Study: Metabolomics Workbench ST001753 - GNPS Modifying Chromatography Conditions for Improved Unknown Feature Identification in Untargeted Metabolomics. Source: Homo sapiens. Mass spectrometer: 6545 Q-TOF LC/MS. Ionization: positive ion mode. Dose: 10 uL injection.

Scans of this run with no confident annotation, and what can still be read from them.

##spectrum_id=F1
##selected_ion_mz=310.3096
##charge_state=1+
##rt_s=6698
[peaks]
57.0333|48 "C3H5O+"
57.0705|85 "C4H9+"
58.0730|39
69.0697|68 "C5H9+"
71.0863|81 "C5H11+"
81.0702|37 "C6H9+"
83.0849|100 "C6H11+"
97.1013|61 "C7H13+"
114.0921|31 "C6H12NO+"
123.1170|39 "C9H15+"
125.0960|32 "C8H13O+"
135.1164|45 "C10H15+"
275.2746|40 "C20H35+ loss of H2O + NH3"
293.2849|49 "C20H37O+ loss of NH3"
Interpretation: A weak lead: FA 20:1 amide, C20H39NO, [M+H]+. (p = 0.60)

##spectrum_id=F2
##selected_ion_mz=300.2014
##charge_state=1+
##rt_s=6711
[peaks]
45.0342|100 "C2H5O+"
46.0364|8
57.0695|9 "C4H9+"
84.0870|8
87.0458|6
89.0600|54 "C4H9O2+"
133.0844|40
195.1227|7 "C8H19O5+"
283.1696|4
Interpretation: Likely Hexaethylene glycol, OCCOCCOCCOCCOCCOCCO (C12H26O7, [M+NH4]+). (p = 0.89).
Candidates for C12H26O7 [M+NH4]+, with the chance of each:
- Hexaethylene glycol, OCCOCCOCCOCCOCCOCCO (0.89)
- other (0.11)

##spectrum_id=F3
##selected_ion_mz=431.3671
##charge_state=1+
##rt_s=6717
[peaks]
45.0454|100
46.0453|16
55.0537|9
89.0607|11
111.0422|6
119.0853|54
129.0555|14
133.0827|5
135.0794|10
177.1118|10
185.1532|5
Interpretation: Small ions: 119.0853 C9H11+, 89.0607 C4H9O2+, 55.0537 C4H7+.

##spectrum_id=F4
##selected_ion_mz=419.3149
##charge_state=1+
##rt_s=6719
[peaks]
57.0702|79 "C4H9+"
71.0858|60 "C5H11+"
81.0176|10 "CH5O4+"
85.1021|55 "C6H13+"
86.1057|9
108.0454|29
123.0775|5
124.0869|11
127.1462|25
148.0731|15
149.0221|100 "C8H5O3+"
163.1104|6 "C11H15O+"
235.1316|7 "C14H19O3+"
285.1095|7
Interpretation: [M+H]+ of C26H42O4; a weak lead is Diisononyl phthalate, CC(C)CCCCCCOC(=O)c1ccccc1C(=O)OCCCCCCC(C)C or something close to it. A better scan would help confirm this. (p = 0.50).
Candidates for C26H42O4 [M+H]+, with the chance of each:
- Diisononyl phthalate, CC(C)CCCCCCOC(=O)c1ccccc1C(=O)OCCCCCCC(C)C (0.50)
- Bis(3,5,5-trimethylhexyl) phthalate, CC(CCOC(=O)c1ccccc1C(=O)OCCC(C)CC(C)(C)C)CC(C)(C)C (0.06)
- CC(C)CCCCCCCOC(=O)c1ccccc1C(=O)OCCCCCC(C)C (0.04)
- bis(2,6-dimethylheptyl) benzene-1,2-dicarboxylate, CC(C)CCCC(C)COC(=O)c1ccccc1C(=O)OCC(C)CCCC(C)C (0.03)
- other (0.37)

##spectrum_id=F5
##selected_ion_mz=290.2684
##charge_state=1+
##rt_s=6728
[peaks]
45.0342|6 "C2H5O+"
56.0504|28 "C3H6N+"
57.0698|16 "C4H9+"
69.0690|11 "C5H9+"
74.0606|17 "C3H8NO+"
88.0749|5 "C4H10NO+"
100.1139|16
118.0823|10
122.0797|9
231.1943|5 "C13H27O3+ loss of C3H9N"
242.2482|96 "C15H32NO+ loss of CH4O2"
272.2545|9
275.0779|5
290.2677|100 "precursor"
Interpretation: [M+H]+ of C16H35NO3; a weak lead is N,N-bis(2-hydroxyethyl)dodecan-1-amine oxide, CCCCCCCCCCCC[N+]([O-])(CCO)CCO or something close to it. Class: Organonitrogen compounds. (p = 0.50).
Candidates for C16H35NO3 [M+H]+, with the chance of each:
- N,N-bis(2-hydroxyethyl)dodecan-1-amine oxide, CCCCCCCCCCCC[N+]([O-])(CCO)CCO (0.38)
- other (0.62)

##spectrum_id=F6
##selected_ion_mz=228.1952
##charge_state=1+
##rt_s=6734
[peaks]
55.0540|100 "C4H7+"
67.0549|78 "C5H7+"
68.0130|7 "C3H2NO+"
69.0696|32 "C5H9+"
72.0437|14 "C3H6NO+"
81.0692|11 "C6H9+"
83.0861|38 "C6H11+"
91.0548|20 "C7H7+"
95.0863|65 "C7H11+"
109.1017|30 "C8H13+"
123.1181|11
139.0587|11
151.1461|19
210.1435|10
Interpretation: Ion C13H26NO2+, likely [M+H]+ of C13H25NO2; structure open. (p = 0.72)

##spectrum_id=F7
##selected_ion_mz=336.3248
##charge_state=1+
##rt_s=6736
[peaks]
45.0336|25 "C2H5O+"
69.0701|27 "C5H9+"
71.0862|100 "C5H11+"
81.0699|31 "C6H9+"
95.0845|60 "C7H11+"
97.0648|47 "C6H9O+"
97.1011|51 "C7H13+"
109.1015|28 "C8H13+"
111.1165|40 "C8H15+"
119.0851|40 "C9H11+"
133.1004|40 "C10H13+"
135.1178|28 "C10H15+"
146.1013|33
301.2882|26 "C22H37+ loss of H2O + NH3"
Interpretation: Ion formula probably C22H42NO+. (p = 0.82)

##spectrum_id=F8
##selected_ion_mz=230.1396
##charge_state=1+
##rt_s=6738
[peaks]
42.0346|6 "C2H4N+"
43.0546|3 "C3H7+"
57.0699|5 "C4H9+"
62.0599|3
81.0502|3
82.0648|11 "C5H8N+"
96.0895|4
107.0603|12 "C6H7N2+"
124.0870|27 "C6H10N3+"
128.0694|4
148.0838|7
150.0857|4
189.1112|8
230.1401|100 "precursor"
Interpretation: The ion is C12H16N5+. A better scan would help confirm this. (p = 0.98)

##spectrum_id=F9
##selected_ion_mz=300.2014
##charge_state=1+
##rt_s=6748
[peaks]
44.0504|6
45.0335|100 "C2H5O+"
89.0592|76 "C4H9O2+"
114.0637|14
122.0576|10
131.0710|18 "C6H11O3+"
133.0856|45 "C6H13O3+"
147.0781|11
177.1075|5
210.1839|14
282.2774|8
Interpretation: Likely Hexaethylene glycol, OCCOCCOCCOCCOCCOCCO (C12H26O7, [M+NH4]+). (p = 0.88).
Candidates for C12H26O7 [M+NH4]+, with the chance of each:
- Hexaethylene glycol, OCCOCCOCCOCCOCCOCCO (0.88)
- other (0.12)

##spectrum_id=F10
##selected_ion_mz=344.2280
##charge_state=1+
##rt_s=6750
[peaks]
45.0351|100
85.0654|4 "C5H9O+"
89.0604|92 "C4H9O2+"
133.0849|52 "C6H13O3+"
210.1878|9
259.1331|6
263.1576|5
287.8995|9
327.2050|6
Interpretation: The ion is C14H34NO8+. A better scan would help confirm this. (p = 0.96)

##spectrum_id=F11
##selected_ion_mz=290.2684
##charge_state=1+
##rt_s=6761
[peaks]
41.0376|5 "C3H5+"
56.0496|13 "C3H6N+"
57.0707|6 "C4H9+"
58.0657|23 "C3H8N+"
71.0852|12 "C5H11+"
74.0599|11 "C3H8NO+"
88.0753|14 "C4H10NO+"
100.1109|11 "C6H14N+"
105.0703|4 "C8H9+"
118.0867|12 "C5H12NO2+"
122.0812|15 "C4H12NO3+"
206.1409|6
242.2456|58
290.2686|100 "precursor"
Interpretation: The ion is C16H36NO3+. (p = 1.00)

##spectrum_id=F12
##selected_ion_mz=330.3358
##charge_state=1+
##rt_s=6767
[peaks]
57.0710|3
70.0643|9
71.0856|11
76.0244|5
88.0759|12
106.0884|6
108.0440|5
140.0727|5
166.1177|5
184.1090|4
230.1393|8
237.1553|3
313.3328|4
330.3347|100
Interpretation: Ion formula probably C20H44NO2+.

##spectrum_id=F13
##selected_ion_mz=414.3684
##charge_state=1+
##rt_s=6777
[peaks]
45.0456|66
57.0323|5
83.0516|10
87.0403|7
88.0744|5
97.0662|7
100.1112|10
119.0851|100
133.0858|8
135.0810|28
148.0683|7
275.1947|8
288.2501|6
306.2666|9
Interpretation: Formula candidates: C23H48N3O3+ 0.35. Small ions: 135.0810 C9H11O+, 119.0851 C9H11+, 100.1112 C6H14N+, 88.0744 C4H10NO+, 57.0323 C3H5O+.

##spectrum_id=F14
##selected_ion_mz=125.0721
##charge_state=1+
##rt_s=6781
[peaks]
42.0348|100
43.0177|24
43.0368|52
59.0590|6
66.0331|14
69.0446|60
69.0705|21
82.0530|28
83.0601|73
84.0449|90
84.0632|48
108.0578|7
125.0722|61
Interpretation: Small ions: 84.0449 C4H6NO+, 83.0601 C4H7N2+, 69.0705 C5H9+, 69.0446 C3H5N2+, 43.0177 C2H3O+, 42.0348 C2H4N+. Possible markers: 84.0449 (glutamate or glutamine fragment).

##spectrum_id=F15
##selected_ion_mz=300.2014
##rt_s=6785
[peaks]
45.0344|100 "C2H5O+"
72.0450|4
89.0595|44 "C4H9O2+"
104.0688|8
115.0542|7 "C9H7+"
133.0858|28 "C6H13O3+"
148.1179|9
195.1194|5
210.1836|7
282.2533|6
Interpretation: Likely Hexaethylene glycol, OCCOCCOCCOCCOCCOCCO (C12H26O7, [M+NH4]+). (p = 0.88).
Candidates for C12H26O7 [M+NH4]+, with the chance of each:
- Hexaethylene glycol, OCCOCCOCCOCCOCCOCCO (0.88)
- other (0.12)

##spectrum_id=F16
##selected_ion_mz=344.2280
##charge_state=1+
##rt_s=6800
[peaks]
45.0339|44 "C2H5O+"
45.0443|25
88.0742|16
89.0599|100 "C4H9O2+"
90.0634|5
133.0847|51 "C6H13O3+"
177.1132|7 "C8H17O4+"
210.1859|7 "C13H24NO+"
238.1755|9
287.8977|9
326.2859|5
327.1953|5
Interpretation: Likely heptaethylene glycol, OCCOCCOCCOCCOCCOCCOCCO (C14H30O8, [M+NH4]+). A better scan would help confirm this. (p = 0.83).
Candidates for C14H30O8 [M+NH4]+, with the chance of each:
- heptaethylene glycol, OCCOCCOCCOCCOCCOCCOCCO (0.83)
- other (0.17)

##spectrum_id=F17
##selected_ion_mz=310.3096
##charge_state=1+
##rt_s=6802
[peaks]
43.0545|49 "C3H7+"
57.0701|100 "C4H9+"
69.0697|49 "C5H9+"
72.0437|26 "C3H6NO+"
83.0851|43 "C6H11+"
96.0888|21
97.1016|68 "C7H13+"
100.0736|22
109.0998|22
111.0811|34 "C7H11O+"
114.0901|59 "C6H12NO+"
195.1702|22
275.2706|39
310.3110|34 "precursor"
Interpretation: A weak lead: FA 20:1 amide, C20H39NO, [M+H]+. (p = 0.57)

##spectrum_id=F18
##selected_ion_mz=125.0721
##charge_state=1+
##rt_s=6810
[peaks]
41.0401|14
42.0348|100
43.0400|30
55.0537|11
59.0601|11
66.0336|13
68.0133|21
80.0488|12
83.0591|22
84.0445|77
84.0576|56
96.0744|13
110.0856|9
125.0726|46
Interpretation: Small ions: 84.0445 C4H6NO+, 68.0133 C3H2NO+, 66.0336 C4H4N+, 59.0601 C2H7N2+, 55.0537 C4H7+, 42.0348 C2H4N+. Possible markers: 84.0445 (glutamate or glutamine fragment).

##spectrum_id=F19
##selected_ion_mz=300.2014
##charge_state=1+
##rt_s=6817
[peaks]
45.0344|97 "C2H5O+"
46.0364|9
67.0532|7 "C5H7+"
83.0854|8 "C6H11+"
89.0592|100 "C4H9O2+"
133.0849|30 "C6H13O3+"
177.1121|22
210.1844|6
227.1862|7
238.1828|14
246.1519|8
260.1237|13
282.2032|10
282.2784|10
Interpretation: Likely Hexaethylene glycol, OCCOCCOCCOCCOCCOCCO (C12H26O7, [M+NH4]+). (p = 0.87).
Candidates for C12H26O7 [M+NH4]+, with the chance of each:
- Hexaethylene glycol, OCCOCCOCCOCCOCCOCCO (0.87)
- other (0.13)

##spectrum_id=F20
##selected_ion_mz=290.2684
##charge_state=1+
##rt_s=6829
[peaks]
57.0698|13 "C4H9+"
60.0439|5 "C2H6NO+"
71.0863|12 "C5H11+"
74.0601|7 "C3H8NO+"
86.0602|9 "C4H8NO+"
88.0726|7
116.0704|6 "C5H10NO2+"
122.0784|8
161.1285|4
172.9578|12
216.9770|6
242.2462|62 "C15H32NO+ loss of CH4O2"
272.2581|5 "C16H34NO2+ loss of H2O"
290.2686|100 "precursor"
Interpretation: Ion C16H36NO3+, likely [M+H]+ of C16H35NO3; structure open. (p = 0.79)

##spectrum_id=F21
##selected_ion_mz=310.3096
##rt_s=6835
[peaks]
43.0544|31 "C3H7+"
55.0546|40 "C4H7+"
57.0701|50 "C4H9+"
69.0697|54 "C5H9+"
83.0865|100 "C6H11+"
97.0997|54
121.1021|59 "C9H13+"
125.0958|32 "C8H13O+"
135.0978|34
135.1156|75 "C10H15+"
184.1675|26
213.0304|30
292.2085|27
310.3075|39 "precursor"
Interpretation: Ion formula probably C20H40NO+. (p = 0.61)

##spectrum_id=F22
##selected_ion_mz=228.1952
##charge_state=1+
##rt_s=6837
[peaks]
41.0385|35 "C3H5+"
43.0543|21 "C3H7+"
55.0543|56 "C4H7+"
57.0701|55 "C4H9+"
58.0643|14 "C3H8N+"
67.0546|67 "C5H7+"
69.0694|100 "C5H9+"
85.0629|12
95.0867|70 "C7H11+"
97.1009|22 "C7H13+"
109.1004|68 "C8H13+"
119.0867|41 "C9H11+"
127.0759|23 "C7H11O2+"
228.1942|34 "precursor"
Interpretation: Ion C13H26NO2+, likely [M+H]+ of C13H25NO2; structure open. (p = 0.76).
Candidates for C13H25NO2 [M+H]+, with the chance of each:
- 13-aminotridec-8-enoic acid, NCCCCC=CCCCCCCC(=O)O (0.17)
- 4-(2,2,6,6-tetramethylpiperidin-4-yl)butanoic acid, CC1(C)CC(CCCC(=O)O)CC(C)(C)N1 (0.09)
- other (0.74)

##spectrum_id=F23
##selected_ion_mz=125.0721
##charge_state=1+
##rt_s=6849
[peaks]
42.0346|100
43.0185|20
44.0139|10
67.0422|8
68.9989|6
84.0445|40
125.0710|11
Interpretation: Small ions: 84.0445 C4H6NO+, 43.0185 C2H3O+, 42.0346 C2H4N+. Possible markers: 84.0445 (glutamate or glutamine fragment).

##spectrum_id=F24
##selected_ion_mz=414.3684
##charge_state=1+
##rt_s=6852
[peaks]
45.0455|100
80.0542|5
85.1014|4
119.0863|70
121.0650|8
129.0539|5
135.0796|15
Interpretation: Formula candidates: C23H48N3O3+ 0.68. If right, neutral C23H47N3O3, [M+H]+. If C23H48N3O3+: assigned ions: 135.0796 C9H11O+, 129.0539 C6H9O3+, 121.0650 C8H9O+, 119.0863 C9H11+, 85.1014 C6H13+.

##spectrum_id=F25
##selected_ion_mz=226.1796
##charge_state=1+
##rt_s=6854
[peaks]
43.0161|21
55.0545|90 "C4H7+"
67.0540|79 "C5H7+"
69.0689|54 "C5H9+"
79.0545|71 "C6H7+"
81.0697|54 "C6H9+"
83.0840|71
93.0692|60 "C7H9+"
97.0647|20 "C6H9O+"
100.0747|65 "C5H10NO+"
107.0857|100 "C8H11+"
121.1005|29 "C9H13+"
125.0957|45 "C8H13O+"
163.1451|52
Interpretation: Ion C13H24NO2+, likely [M+H]+ of C13H23NO2; structure open. (p = 0.70).
Candidates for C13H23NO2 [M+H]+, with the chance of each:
- azacyclotetradecane-2,14-dione, O=C1CCCCCCCCCCCC(=O)N1 (0.09)
- 3-octylpiperidine-2,6-dione, CCCCCCCCC1CCC(=O)NC1=O (0.03)
- other (0.88)

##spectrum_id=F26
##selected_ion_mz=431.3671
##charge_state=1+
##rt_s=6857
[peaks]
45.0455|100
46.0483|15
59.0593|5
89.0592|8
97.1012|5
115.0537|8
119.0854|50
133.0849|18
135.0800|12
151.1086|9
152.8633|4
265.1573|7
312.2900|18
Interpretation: Small ions: 119.0854 C9H11+, 115.0537 C9H7+, 89.0592 C4H9O2+, 59.0593 C2H7N2+.

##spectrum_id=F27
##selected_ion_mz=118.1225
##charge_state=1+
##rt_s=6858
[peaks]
44.0503|85 "C2H6N+ loss of C4H10O"
45.0340|19 "C2H5O+ loss of C4H11N"
58.0655|69 "C3H8N+ loss of C3H8O"
59.0734|100
72.0814|72 "C4H10N+ loss of C2H6O"
74.0962|17 "C4H12N+ loss of C2H4O"
88.0746|6 "C4H10NO+ loss of C2H6"
89.0386|6
100.1115|59 "C6H14N+ loss of H2O"
118.1220|24 "precursor"
Interpretation: Likely N,N-Diethylethanolamine, CCN(CC)CCO (C6H15NO, [M+H]+). (p = 0.80).
Candidates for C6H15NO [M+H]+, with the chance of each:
- N,N-Diethylethanolamine, CCN(CC)CCO (0.80)
- other (0.20)

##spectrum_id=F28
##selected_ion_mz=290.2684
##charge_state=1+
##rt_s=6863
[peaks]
45.0342|4 "C2H5O+"
46.0644|4 "C2H8N+"
56.0495|15 "C3H6N+"
58.0653|14 "C3H8N+"
71.0840|5
74.0599|14 "C3H8NO+"
86.0611|10 "C4H8NO+"
88.0747|5 "C4H10NO+"
118.0870|9 "C5H12NO2+"
122.0812|18 "C4H12NO3+"
216.9774|8
219.1742|9
242.2492|38 "C15H32NO+ loss of CH4O2"
290.2679|100 "precursor"
Interpretation: Ion C16H36NO3+, likely [M+H]+ of C16H35NO3; structure open. (p = 0.71).
Candidates, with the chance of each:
- 16-hydroxypalmitic acid, O=C(O)CCCCCCCCCCCCCCCO as [M+NH4]+ (0.13)
- N,N-bis(2-hydroxyethyl)dodecan-1-amine oxide, CCCCCCCCCCCC[N+]([O-])(CCO)CCO as [M+H]+ (0.10)
- hydroxyhexadecanoate, CCCCCCCCCCCCCCC(O)C(=O)O as [M+NH4]+ (0.06)
- other (0.71)

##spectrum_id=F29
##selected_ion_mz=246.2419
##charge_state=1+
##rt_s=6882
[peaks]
43.0546|41 "C3H7+"
55.0548|19 "C4H7+"
57.0687|4 "C4H9+"
67.0531|12 "C5H7+"
69.0692|24 "C5H9+"
70.0638|28 "C4H8N+"
106.0862|47 "C4H12NO2+"
124.0859|35
218.1256|3
219.0280|15
228.2348|12
229.1208|9
246.2437|100 "precursor"
Interpretation: Ion C14H32NO2+, likely [M+H]+ of C14H31NO2; structure open. (p = 0.81)
